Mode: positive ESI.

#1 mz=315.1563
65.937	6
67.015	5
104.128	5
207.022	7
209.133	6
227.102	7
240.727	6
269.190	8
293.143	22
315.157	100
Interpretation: Ion formula probably C17H24NaO4+. Another ion of the same compound would help confirm this. It comes off at 3.1 min.

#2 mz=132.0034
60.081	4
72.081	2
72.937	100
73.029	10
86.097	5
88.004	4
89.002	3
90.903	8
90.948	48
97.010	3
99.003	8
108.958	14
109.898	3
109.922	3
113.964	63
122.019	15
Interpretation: No formula scored well. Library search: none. It comes off at 2.9 min.

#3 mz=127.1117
56.965	3
57.070	4	C4H9+ (loss of C4H6O)
67.055	26	C5H7+ (loss of C3H8O)
67.935	15
69.070	54	C5H9+ (loss of C3H6O)
71.049	11	C4H7O+ (loss of C4H8)
81.070	9	C6H9+ (loss of C2H6O)
83.049	4	C5H7O+ (loss of C3H8)
84.960	18
85.945	8
85.963	8
96.119	4
102.970	5
109.028	9
109.101	100	C8H13+ (loss of H2O)
116.971	5
118.968	4
120.023	4
Interpretation: Ion C8H15O+, likely [M+H]+ of C8H14O; structure open. Confidence 0.85. It comes off at 3.0 min.

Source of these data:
Acquired on: Q Exactive
This injection: run type: pooled QC; method: C18 reversed-phase, positive mode, Q Exactive DDA
Data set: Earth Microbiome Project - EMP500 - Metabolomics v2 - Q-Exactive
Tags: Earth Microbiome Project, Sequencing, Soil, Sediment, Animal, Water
